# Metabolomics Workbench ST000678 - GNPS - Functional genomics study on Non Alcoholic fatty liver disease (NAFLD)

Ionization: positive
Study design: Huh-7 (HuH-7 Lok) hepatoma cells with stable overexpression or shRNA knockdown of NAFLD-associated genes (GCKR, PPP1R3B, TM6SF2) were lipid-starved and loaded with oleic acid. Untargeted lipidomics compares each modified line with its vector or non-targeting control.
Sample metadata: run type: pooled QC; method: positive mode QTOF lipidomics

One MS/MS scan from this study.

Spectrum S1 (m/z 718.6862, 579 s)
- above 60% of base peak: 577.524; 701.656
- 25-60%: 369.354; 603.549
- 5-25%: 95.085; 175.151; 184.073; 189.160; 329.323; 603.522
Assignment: Precursor loses NH3 to 701.656. By mass alone: 95.085 C7H11+. No confident formula. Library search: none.
